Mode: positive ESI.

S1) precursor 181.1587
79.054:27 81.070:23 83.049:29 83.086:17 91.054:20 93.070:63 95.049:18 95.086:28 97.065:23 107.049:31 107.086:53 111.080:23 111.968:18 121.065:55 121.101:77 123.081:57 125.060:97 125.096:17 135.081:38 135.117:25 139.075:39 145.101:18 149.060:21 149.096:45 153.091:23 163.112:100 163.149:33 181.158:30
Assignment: The ion is C12H21O+. Retention 434 s.

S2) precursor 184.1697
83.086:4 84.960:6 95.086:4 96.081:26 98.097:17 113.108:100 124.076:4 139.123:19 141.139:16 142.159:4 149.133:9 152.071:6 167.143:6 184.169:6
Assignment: The ion is C11H22NO+. Much of the strong signal is not assigned to this ion. Retention 444 s.

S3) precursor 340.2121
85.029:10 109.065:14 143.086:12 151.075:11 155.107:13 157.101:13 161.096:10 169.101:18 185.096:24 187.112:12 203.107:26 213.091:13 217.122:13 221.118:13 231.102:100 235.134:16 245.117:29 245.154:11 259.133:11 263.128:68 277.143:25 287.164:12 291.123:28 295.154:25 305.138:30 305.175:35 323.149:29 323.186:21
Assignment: Ion C18H30NO5+, likely [M+NH4]+ of C18H26O5; structure open. Confidence 0.83. Retention 452 s.
Annotated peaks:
m/z 85.029 C4H5O2+
m/z 109.065 C7H9O+
m/z 143.086 C11H11+
m/z 151.075 C9H11O2+
m/z 155.107 C9H15O2+
m/z 157.101 C12H13+
m/z 161.096 C11H13O+
m/z 169.101 C13H13+
m/z 185.096 C13H13O+
m/z 187.112 C13H15O+
m/z 221.118 C13H17O3+
m/z 235.134 C14H19O3+
m/z 245.117 C15H17O3+ (C3H13NO2 lost)
m/z 245.154 C16H21O2+ (C2H9NO3 lost)
m/z 259.133 C16H19O3+ (C2H11NO2 lost)
m/z 263.128 C15H19O4+ (C3H11NO lost)
m/z 277.143 C16H21O4+ (C2H9NO lost)
m/z 287.164 C18H23O3+ (2 H2O + NH3 lost)
m/z 295.154 C16H23O5+ (C2H7N lost)
m/z 305.175 C18H25O4+ (H2O + NH3 lost)
m/z 323.186 C18H27O5+ (NH3 lost)

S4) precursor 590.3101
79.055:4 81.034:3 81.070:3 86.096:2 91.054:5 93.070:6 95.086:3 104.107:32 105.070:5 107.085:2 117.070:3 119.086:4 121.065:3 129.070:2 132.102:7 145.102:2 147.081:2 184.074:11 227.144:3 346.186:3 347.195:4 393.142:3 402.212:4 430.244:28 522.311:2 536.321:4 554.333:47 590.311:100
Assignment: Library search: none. No formula scored well. Precursor loses HCl to 554.333. By mass alone: 132.102 C6H14NO2+, 121.065 C8H9O+, 119.086 C9H11+, 117.070 C9H9+, 107.085 C8H11+, 105.070 C8H9+, 104.107 C5H14NO+, 95.086 C7H11+, 93.070 C7H9+, 91.054 C7H7+, 81.070 C6H9+, 81.034 C5H5O+, 79.055 C6H7+. Often a marker: 104.107 (choline); isomers are possible. Retention 457 s.

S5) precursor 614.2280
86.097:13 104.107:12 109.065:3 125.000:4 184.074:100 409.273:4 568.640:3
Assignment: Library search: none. No formula scored well. By mass alone: 104.107 C5H14NO+, 86.097 C5H12N+. Retention 476 s.

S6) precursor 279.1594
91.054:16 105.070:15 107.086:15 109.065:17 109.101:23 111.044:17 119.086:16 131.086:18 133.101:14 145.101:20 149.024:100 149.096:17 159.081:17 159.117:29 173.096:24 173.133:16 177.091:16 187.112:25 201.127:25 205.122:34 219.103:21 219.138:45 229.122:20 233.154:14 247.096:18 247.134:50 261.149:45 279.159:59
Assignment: Ion C16H23O4+, likely [M+H]+ of C16H22O4; structure open. Confidence 0.83. Retention 478 s.
Ranked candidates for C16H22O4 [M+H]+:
COC12CC(C)=CCCC(C)C(=O)CC1=C(C)C(=O)O2, p=0.06
Alpiniaterpene A, C=C1CCC(C(C)C(=O)O)C2C=C(C(=O)OC)CCC12, p=0.05
none of these, p=0.89
Annotated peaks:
m/z 91.054 C7H7+
m/z 105.070 C8H9+
m/z 107.086 C8H11+
m/z 109.065 C7H9O+
m/z 109.101 C8H13+
m/z 111.044 C6H7O2+
m/z 119.086 C9H11+
m/z 131.086 C10H11+
m/z 133.101 C10H13+
m/z 145.101 C11H13+
m/z 149.024 C8H5O3+
m/z 149.096 C10H13O+
m/z 159.081 C11H11O+
m/z 159.117 C12H15+
m/z 173.096 C12H13O+
m/z 173.133 C13H17+
m/z 177.091 C11H13O2+
m/z 187.112 C13H15O+ (C3H8O3 lost)
m/z 201.127 C14H17O+ (C2H6O3 lost)
m/z 205.122 C13H17O2+ (C3H6O2 lost)
m/z 219.103 C13H15O3+ (C3H8O lost)
m/z 219.138 C14H19O2+ (C2H4O2 lost)
m/z 229.122 C15H17O2+ (CH6O2 lost)
m/z 233.154 C15H21O2+ (CH2O2 lost)
m/z 247.134 C15H19O3+ (CH4O lost)
m/z 261.149 C16H21O3+ (H2O lost)
m/z 279.159 C16H23O4+ precursor

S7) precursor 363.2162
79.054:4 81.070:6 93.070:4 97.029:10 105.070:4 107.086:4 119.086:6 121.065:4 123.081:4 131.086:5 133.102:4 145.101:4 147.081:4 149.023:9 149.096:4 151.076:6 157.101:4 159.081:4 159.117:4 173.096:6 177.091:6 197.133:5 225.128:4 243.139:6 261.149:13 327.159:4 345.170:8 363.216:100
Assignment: Ion C21H31O5+, likely [M+H]+ of C21H30O5; structure open. This scan alone may not settle the call. Confidence 0.74. Retention 479 s.
Ranked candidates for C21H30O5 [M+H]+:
ludongnin G, COC1OCC2(C)CCCC3(COC(=O)C45CC(CCC43)C(C)C5=O)C12, p=0.05
COC1C=C(CCC2(C)C(C)CCC3(C)C(C(=O)O)=CCCC32)C(=O)O1, p=0.04
COC1CC2C3(C)CCC(OC3=O)C2(C)C23CCC(C(C)C)(C=C12)OO3, p=0.03
none of these, p=0.88
Annotated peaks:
m/z 79.054 C6H7+
m/z 81.070 C6H9+
m/z 93.070 C7H9+
m/z 97.029 C5H5O2+
m/z 105.070 C8H9+
m/z 107.086 C8H11+
m/z 119.086 C9H11+
m/z 121.065 C8H9O+
m/z 123.081 C8H11O+
m/z 131.086 C10H11+
m/z 133.102 C10H13+
m/z 145.101 C11H13+
m/z 147.081 C10H11O+
m/z 149.023 C8H5O3+
m/z 149.096 C10H13O+
m/z 151.076 C9H11O2+
m/z 157.101 C12H13+
m/z 159.081 C11H11O+
m/z 159.117 C12H15+
m/z 173.096 C12H13O+
m/z 177.091 C11H13O2+
m/z 197.133 C15H17+
m/z 243.139 C16H19O2+
m/z 261.149 C16H21O3+
m/z 363.216 C21H31O5+ precursor

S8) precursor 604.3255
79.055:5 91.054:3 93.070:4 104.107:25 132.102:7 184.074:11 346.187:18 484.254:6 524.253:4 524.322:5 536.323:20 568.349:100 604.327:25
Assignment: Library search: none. No formula scored well. Precursor loses HCl to 568.349. By mass alone: 132.102 C6H14NO2+, 104.107 C5H14NO+, 79.055 C6H7+. Often a marker: 104.107 (choline); isomers are possible. Retention 481 s.

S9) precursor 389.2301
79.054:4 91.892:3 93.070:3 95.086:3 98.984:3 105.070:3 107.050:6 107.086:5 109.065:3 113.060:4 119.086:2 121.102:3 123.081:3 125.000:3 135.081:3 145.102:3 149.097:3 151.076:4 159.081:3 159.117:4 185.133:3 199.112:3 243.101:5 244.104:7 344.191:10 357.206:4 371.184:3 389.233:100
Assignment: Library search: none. No formula scored well. By mass alone: 151.076 C9H11O2+, 145.102 C11H13+, 135.081 C9H11O+, 123.081 C8H11O+, 121.102 C9H13+, 119.086 C9H11+, 113.060 C6H9O2+, 109.065 C7H9O+, 107.086 C8H11+, 105.070 C8H9+, 95.086 C7H11+, 93.070 C7H9+, 79.054 C6H7+. Retention 484 s.

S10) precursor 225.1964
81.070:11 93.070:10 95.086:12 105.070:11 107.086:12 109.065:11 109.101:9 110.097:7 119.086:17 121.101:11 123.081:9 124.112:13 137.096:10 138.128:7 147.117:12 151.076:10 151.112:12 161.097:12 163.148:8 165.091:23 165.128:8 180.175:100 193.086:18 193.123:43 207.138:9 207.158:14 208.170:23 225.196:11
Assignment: The ion is C13H25N2O+. This scan alone may not settle the call. Confidence 0.96. Retention 486 s.
Annotated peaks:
m/z 81.070 C6H9+
m/z 93.070 C7H9+
m/z 95.086 C7H11+
m/z 105.070 C8H9+
m/z 107.086 C8H11+
m/z 109.065 C7H9O+
m/z 109.101 C8H13+
m/z 110.097 C7H12N+
m/z 119.086 C9H11+
m/z 121.101 C9H13+
m/z 123.081 C8H11O+
m/z 124.112 C8H14N+
m/z 137.096 C9H13O+ (C4H12N2 lost)
m/z 138.128 C9H16N+ (C4H9NO lost)
m/z 147.117 C11H15+ (C2H10N2O lost)
m/z 151.112 C10H15O+ (C3H10N2 lost)
m/z 163.148 C12H19+ (CH6N2O lost)
m/z 165.128 C11H17O+ (C2H8N2 lost)
m/z 180.175 C12H22N+ (CH3NO lost)
m/z 208.170 C13H22NO+ (NH3 lost)
m/z 225.196 C13H25N2O+ precursor

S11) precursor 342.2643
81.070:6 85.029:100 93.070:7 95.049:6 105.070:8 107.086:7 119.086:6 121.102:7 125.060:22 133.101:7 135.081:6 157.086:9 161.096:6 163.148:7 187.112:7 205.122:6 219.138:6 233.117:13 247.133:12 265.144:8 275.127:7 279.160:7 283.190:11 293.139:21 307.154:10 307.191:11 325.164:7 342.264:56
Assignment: Ion formula probably C19H36NO4+. Confidence 0.79. Retention 492 s.
Annotated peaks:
m/z 81.070 C6H9+
m/z 85.029 C4H5O2+
m/z 93.070 C7H9+
m/z 95.049 C6H7O+
m/z 105.070 C8H9+
m/z 107.086 C8H11+
m/z 119.086 C9H11+
m/z 121.102 C9H13+
m/z 125.060 C7H9O2+
m/z 133.101 C10H13+
m/z 135.081 C9H11O+
m/z 157.086 C8H13O3+
m/z 161.096 C11H13O+
m/z 163.148 C12H19+
m/z 187.112 C13H15O+
m/z 283.190 C16H27O4+ (C3H9N lost)
m/z 342.264 C19H36NO4+ precursor

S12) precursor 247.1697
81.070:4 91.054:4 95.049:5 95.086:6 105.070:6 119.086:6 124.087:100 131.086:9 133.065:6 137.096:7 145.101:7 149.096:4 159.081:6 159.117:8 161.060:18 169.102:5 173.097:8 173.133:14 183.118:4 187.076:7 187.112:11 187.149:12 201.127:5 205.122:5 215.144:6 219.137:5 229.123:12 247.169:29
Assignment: Ion formula probably C16H23O2+. Retention 496 s.

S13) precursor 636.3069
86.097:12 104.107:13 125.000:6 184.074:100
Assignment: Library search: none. Tentative formulas, best first: C29H52NO10P2+ (100% of fragment height). By mass alone: 104.107 C5H14NO+, 86.097 C5H12N+. Retention 497 s.

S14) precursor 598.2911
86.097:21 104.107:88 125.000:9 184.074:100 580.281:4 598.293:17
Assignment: A weak lead: PC 20:3, C28H50NO8P, [M+K]+. Confidence 0.68. Retention 499 s.
Annotated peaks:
m/z 86.097 C5H12N+
m/z 104.107 C5H14NO+
m/z 580.281 C28H48KNO7P+ (H2O lost)
m/z 598.293 C28H50KNO8P+ precursor

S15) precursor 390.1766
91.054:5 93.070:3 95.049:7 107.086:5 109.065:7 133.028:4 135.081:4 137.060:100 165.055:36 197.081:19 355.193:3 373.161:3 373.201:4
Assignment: Ion C17H28NO9+, likely [M+NH4]+ of C17H24O9; structure open. Confidence 0.89. Retention 500 s.
Annotated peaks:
m/z 91.054 C7H7+
m/z 95.049 C6H7O+
m/z 107.086 C8H11+
m/z 109.065 C7H9O+
m/z 137.060 C8H9O2+
m/z 165.055 C9H9O3+
m/z 197.081 C10H13O4+

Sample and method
Source given for the study: Ocean Environmental Samples
MS platform: Q Exactive
This injection: method: Q Exactive
Dataset: 220420 EcoHABMBARI0421 EnvMetabOrbi
Accession: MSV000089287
